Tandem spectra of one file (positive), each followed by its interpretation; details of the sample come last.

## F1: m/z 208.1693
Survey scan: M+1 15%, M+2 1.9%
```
132.0826 = 3%
133.0988 = 4%
134.0585 = 4%
149.0813 = 7%
151.0972 = 4%
152.0791 = 3%
160.0757 = 3%
162.0900 = 15%
162.0947 = 3%
163.0961 = 10%
165.1149 = 8%
165.1350 = 4%
176.1068 = 17%
177.1123 = 8%
178.1221 = 35% = C11H16NO+ (C2H6 lost)
179.1162 = 4%
179.1559 = 4%
192.1380 = 86% = C12H18NO+ (CH4 lost)
193.1458 = 70% = C12H19NO+•
194.1482 = 6%
208.1694 = 100% = C13H22NO+ precursor
```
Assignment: Ion formula probably C13H22NO+. Another ion of the same compound would help confirm this. Confidence 0.78. Elutes at 0.4 min. Collision energy 15.

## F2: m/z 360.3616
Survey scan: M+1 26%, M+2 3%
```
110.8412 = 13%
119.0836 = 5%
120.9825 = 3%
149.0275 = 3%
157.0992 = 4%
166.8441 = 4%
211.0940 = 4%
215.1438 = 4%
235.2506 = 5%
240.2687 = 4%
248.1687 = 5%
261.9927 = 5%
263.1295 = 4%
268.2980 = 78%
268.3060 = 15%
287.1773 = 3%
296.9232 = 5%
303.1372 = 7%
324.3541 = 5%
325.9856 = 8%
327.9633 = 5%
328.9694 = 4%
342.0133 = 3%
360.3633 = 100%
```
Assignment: Ion formula C25H46N+; adduct and structure open. Elutes at 0.4 min. Collision energy 15.

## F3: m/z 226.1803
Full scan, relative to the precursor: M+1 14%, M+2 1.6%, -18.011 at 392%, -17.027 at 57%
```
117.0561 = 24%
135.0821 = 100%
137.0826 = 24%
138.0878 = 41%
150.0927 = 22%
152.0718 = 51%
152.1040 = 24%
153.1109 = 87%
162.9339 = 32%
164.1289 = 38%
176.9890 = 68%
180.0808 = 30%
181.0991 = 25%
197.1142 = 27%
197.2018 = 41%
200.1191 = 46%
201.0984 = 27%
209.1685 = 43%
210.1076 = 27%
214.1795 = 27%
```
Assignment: Ion formula probably C13H24NO2+. This scan alone may not settle the call. Much of the strong signal is not assigned to this ion. Elutes at 0.6 min. Collision energy 15.

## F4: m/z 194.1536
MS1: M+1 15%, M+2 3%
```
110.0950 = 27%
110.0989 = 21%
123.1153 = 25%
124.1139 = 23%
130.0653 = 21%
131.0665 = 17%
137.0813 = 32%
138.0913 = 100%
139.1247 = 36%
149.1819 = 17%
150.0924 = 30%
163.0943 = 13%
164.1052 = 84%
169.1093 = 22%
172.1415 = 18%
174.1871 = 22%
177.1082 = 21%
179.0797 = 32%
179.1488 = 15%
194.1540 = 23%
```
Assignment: Ion formula probably C12H20NO+. Much of the strong signal is not assigned to this ion. Elutes at 0.7 min. Collision energy 15.

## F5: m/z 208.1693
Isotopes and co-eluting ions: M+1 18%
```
108.0839 = 4%
109.0522 = 4%
123.0686 = 3%
146.0810 = 3%
148.1822 = 5%
152.1010 = 5%
152.1066 = 6% = C9H14NO+ (C4H8 lost)
153.1379 = 7%
154.1239 = 8% = C9H16NO+ (C4H6 lost)
155.1232 = 3%
155.1331 = 6%
162.0841 = 3%
162.0925 = 11%
163.0985 = 7%
165.1181 = 3%
176.1057 = 12%
177.1105 = 9%
177.1167 = 5%
178.1195 = 18%
178.1245 = 50%
192.1383 = 100% = C12H18NO+ (CH4 lost)
193.1452 = 45% = C12H19NO+•
193.1497 = 21%
193.1733 = 7%
193.2432 = 4%
194.1383 = 5%
194.1463 = 4%
208.1698 = 98% = C13H22NO+ precursor
```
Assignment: Ion formula probably C13H22NO+. Confidence 0.57. Elutes at 0.9 min. Collision energy 15.
Chance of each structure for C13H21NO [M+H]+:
0.14 CC(C)(C)c1ccc(O)c(C(C)(C)C)n1 (in silico)
0.86 none of these

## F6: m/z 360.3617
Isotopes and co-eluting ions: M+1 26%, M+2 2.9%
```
119.0885 = 5%
174.1869 = 4%
210.9652 = 4%
242.2783 = 4%
251.1783 = 7%
268.3004 = 100% = C18H38N+ (C7H8 lost)
269.2989 = 3%
269.3051 = 6%
326.9644 = 9%
343.0208 = 5%
348.8784 = 7%
360.3621 = 88% = C25H46N+ precursor
```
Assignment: [M]+ of C25H46N; a weak lead is Cetalkonium, CCCCCCCCCCCCCCCC[N+](C)(C)Cc1ccccc1 or something close to it. Confidence 0.56. Elutes at 1.0 min. Collision energy 15.
Chance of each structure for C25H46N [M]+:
0.56 Cetalkonium, CCCCCCCCCCCCCCCC[N+](C)(C)Cc1ccccc1
0.04 benzyl-diethyl-tetradecylazanium, CCCCCCCCCCCCCC[N+](CC)(CC)Cc1ccccc1
0.40 none of these

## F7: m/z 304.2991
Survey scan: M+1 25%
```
105.0561 = 4%
107.0198 = 5%
107.0890 = 4%
122.0595 = 4%
131.0892 = 3%
151.0079 = 3%
152.9325 = 4%
163.0622 = 3%
173.1201 = 3%
192.9802 = 3%
204.1275 = 3%
210.2680 = 3%
212.2382 = 85% = C14H30N+ (C7H8 lost)
213.2376 = 12%
220.1484 = 4%
226.9304 = 3%
231.9682 = 3%
236.2003 = 4%
239.9570 = 3%
248.9878 = 6%
249.8372 = 6%
252.1223 = 3%
252.7543 = 6%
262.1787 = 13%
274.2113 = 4%
290.1779 = 8%
294.0025 = 4%
304.3000 = 100% = C21H38N+ precursor
```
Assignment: [M]+ of C21H38N; a weak lead is Benzododecinium, CCCCCCCCCCCC[N+](C)(C)Cc1ccccc1 or something close to it. Confidence 0.57. Elutes at 1.1 min. Collision energy 15.
Chance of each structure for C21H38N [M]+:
0.57 Benzododecinium, CCCCCCCCCCCC[N+](C)(C)Cc1ccccc1
0.43 none of these

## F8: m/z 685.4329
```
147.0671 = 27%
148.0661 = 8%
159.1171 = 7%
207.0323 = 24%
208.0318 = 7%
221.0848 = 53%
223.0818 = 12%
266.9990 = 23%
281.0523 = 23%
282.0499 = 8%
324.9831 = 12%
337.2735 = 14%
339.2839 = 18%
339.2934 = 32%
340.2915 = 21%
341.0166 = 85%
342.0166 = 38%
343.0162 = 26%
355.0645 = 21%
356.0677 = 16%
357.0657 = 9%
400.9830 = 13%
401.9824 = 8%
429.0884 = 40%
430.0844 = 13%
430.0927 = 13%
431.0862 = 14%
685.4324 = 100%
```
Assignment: Ion formula C42H63NaO4P+; adduct and structure open. Another ion of the same compound would help confirm this. The spectrum may be mixed. Elutes at 1.2 min. Collision energy 15.

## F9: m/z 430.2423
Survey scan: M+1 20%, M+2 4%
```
102.0919 = 14% = C5H12NO+
115.0396 = 15% = C5H7O3+
123.1177 = 13% = C9H15+
159.0649 = 44% = C7H11O4+
160.0714 = 4%
216.1230 = 100% = C10H18NO4+
217.1261 = 10%
242.1380 = 6% = C12H20NO4+
430.2434 = 23% = C21H36NO8+ precursor
```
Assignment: [M+H]+ of C21H35NO8; best candidate, uncertain: COC(=O)CCC(=O)OCCN1C(C)(C)CC(OC(=O)CCC(=O)OC)CC1(C)C. Confidence 0.52. Elutes at 1.3 min. Collision energy 15.
Chance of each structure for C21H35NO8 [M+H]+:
0.52 COC(=O)CCC(=O)OCCN1C(C)(C)CC(OC(=O)CCC(=O)OC)CC1(C)C
0.48 none of these

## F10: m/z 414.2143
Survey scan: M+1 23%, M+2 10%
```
107.0853 = 1%
119.0859 = 35% = C9H11+
120.0895 = 3%
133.1013 = 1%
326.9648 = 2%
396.3249 = 1%
414.2137 = 100% = C21H33KN3O3+ precursor
```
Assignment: Ion formula probably C21H33KN3O3+. Another ion of the same compound would help confirm this. Confidence 0.72. Elutes at 1.3 min. Collision energy 15.

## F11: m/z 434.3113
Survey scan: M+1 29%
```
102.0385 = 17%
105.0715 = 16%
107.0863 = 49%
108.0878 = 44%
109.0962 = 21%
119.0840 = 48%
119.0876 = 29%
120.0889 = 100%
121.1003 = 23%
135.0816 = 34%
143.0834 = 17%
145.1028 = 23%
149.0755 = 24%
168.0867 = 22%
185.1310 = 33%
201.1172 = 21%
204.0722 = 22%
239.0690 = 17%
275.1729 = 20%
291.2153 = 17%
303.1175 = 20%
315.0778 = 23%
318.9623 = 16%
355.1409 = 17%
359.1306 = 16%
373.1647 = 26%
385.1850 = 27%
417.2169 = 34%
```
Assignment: Low-mass fragments fit 135.0816 C9H11O+, 107.0863 C8H11+. Elutes at 1.3 min. Collision energy 15.

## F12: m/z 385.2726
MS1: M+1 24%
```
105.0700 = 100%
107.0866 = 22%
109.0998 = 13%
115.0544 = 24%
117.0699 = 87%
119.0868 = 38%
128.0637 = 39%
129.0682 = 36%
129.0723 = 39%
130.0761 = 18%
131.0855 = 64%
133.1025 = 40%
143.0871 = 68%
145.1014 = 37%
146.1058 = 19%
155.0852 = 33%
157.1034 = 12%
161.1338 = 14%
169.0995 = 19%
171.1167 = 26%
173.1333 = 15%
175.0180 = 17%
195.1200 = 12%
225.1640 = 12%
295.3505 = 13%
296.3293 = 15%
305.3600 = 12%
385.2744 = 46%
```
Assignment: Low-mass fragments fit 173.1333 C13H17+, 171.1167 C13H15+, 161.1338 C12H17+, 155.0852 C12H11+, 145.1014 C11H13+, 133.1025 C10H13+, 131.0855 C10H11+, 119.0868 C9H11+, 117.0699 C9H9+, 115.0544 C9H7+, 107.0866 C8H11+, 105.0700 C8H9+. Elutes at 1.3 min. Collision energy 15.

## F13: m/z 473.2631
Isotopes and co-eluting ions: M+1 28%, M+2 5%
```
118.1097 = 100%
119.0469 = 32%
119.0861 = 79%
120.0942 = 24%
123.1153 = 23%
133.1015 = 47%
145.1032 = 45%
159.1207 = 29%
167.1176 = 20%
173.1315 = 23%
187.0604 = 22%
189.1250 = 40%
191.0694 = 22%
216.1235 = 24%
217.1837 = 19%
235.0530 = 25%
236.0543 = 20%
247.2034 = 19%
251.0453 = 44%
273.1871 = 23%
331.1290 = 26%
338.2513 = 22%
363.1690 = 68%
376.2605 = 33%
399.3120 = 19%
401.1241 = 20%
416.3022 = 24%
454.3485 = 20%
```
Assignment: Low-mass fragments fit 133.1015 C10H13+, 119.0861 C9H11+. Elutes at 1.3 min. Collision energy 15.

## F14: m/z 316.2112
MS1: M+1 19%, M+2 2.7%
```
100.0465 = 6%
102.0912 = 28% = C5H12NO+
102.0956 = 4%
107.0854 = 4%
115.0400 = 24% = C5H7O3+
119.0846 = 3%
123.1183 = 4%
126.0536 = 4%
128.1082 = 8% = C7H14NO+
143.0842 = 3%
145.1025 = 4% = C11H13+
159.0649 = 38% = C7H11O4+
160.0702 = 4%
161.1005 = 3%
176.0912 = 11% = C7H14NO4+
195.0642 = 4%
216.1230 = 100% = C10H18NO4+
217.1207 = 7%
217.1264 = 6%
219.1411 = 4%
298.3122 = 10%
316.2088 = 30% = C16H30NO5+ precursor
```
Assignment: Ion C16H30NO5+, likely [M+H]+ of C16H29NO5; structure open. Confidence 0.75. Elutes at 1.4 min. Collision energy 15.
Chance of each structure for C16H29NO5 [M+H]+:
0.55 COC(=O)CCC(=O)OCCN1C(C)(C)CC(O)CC1(C)C
0.45 none of these

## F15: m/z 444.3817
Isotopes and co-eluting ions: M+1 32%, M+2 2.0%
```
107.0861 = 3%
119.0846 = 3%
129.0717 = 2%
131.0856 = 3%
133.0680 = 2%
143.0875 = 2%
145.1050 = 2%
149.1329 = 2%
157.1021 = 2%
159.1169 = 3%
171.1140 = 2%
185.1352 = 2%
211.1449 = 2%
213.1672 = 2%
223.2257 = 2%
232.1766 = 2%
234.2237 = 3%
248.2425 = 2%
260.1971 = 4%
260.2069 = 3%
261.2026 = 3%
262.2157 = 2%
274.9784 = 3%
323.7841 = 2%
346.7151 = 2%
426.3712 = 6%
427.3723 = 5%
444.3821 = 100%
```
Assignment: Ion formula probably C29H50NO2+. This scan alone may not settle the call. Elutes at 1.4 min. Collision energy 15.

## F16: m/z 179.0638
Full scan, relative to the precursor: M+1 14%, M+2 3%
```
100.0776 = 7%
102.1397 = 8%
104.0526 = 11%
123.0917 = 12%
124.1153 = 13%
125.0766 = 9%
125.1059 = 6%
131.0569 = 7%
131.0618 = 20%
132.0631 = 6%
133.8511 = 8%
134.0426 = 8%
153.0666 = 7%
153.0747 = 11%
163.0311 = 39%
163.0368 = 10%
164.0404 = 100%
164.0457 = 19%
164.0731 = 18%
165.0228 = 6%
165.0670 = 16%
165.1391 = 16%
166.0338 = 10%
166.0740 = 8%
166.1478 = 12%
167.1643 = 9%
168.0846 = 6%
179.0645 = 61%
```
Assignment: Mass differences fit CH4S to 131.0618. Elutes at 1.4 min. Collision energy 15.

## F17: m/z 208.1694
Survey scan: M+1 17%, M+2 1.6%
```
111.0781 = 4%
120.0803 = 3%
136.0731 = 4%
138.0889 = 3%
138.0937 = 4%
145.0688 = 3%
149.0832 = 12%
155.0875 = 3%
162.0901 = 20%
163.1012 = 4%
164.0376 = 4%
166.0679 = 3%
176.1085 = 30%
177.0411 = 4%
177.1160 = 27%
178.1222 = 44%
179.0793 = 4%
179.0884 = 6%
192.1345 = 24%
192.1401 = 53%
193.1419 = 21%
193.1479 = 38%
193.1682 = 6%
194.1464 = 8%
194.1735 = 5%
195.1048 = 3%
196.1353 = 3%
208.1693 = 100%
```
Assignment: Ion formula probably C13H22NO+. This spectrum alone may not be enough to confirm it. Elutes at 1.5 min. Collision energy 15.

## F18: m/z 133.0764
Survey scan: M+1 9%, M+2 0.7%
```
101.9112 = 1%
104.0499 = 4% = C7H6N+ (CH3N lost)
104.9417 = 1%
105.0707 = 1%
106.0353 = 2%
106.0657 = 15% = C7H8N+ (HCN lost)
107.0699 = 3%
107.0816 = 1%
109.1341 = 1%
109.9777 = 2%
111.1362 = 2%
113.9730 = 2%
114.1325 = 1%
115.1083 = 1%
116.0505 = 2% = C8H6N+ (NH3 lost)
117.0461 = 4% = C7H5N2+ (CH4 lost)
118.0532 = 29% = C7H6N2+•
118.0784 = 1%
119.0600 = 6% = C7H7N2+ (CH2 lost)
122.0020 = 1%
124.0741 = 1%
124.9276 = 2%
125.0083 = 1%
129.0587 = 2%
131.0605 = 16%
131.0844 = 1%
131.1473 = 2%
133.0765 = 100% = C8H9N2+ precursor
```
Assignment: Ion C8H9N2+, likely [M+H]+ of C8H8N2; structure open. Confidence 0.86. Elutes at 1.5 min. Collision energy 15.
Chance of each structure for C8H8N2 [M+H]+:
0.32 5-Methylbenzimidazole, Cc1ccc2nc[nH]c2c1
0.07 5-Methyl-5H-cyclopenta[b]pyrazine, CC1C=Cc2nccnc21
0.04 4-but-1-ynylpyrimidine, CCC#Cc1ccncn1
0.57 none of these

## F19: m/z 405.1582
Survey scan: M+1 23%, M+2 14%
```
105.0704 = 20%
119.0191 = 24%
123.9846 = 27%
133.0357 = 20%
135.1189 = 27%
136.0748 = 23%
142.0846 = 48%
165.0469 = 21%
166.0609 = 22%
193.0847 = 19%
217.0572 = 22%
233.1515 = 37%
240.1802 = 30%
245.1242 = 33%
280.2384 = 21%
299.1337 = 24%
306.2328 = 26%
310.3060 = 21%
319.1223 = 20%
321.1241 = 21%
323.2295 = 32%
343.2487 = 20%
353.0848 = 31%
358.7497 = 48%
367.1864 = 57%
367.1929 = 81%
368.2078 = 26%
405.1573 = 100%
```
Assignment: Low-mass fragments fit 105.0704 C8H9+. Elutes at 1.5 min. Collision energy 15.

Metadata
Mass spectrometer: Waters SYNAPT G2-S
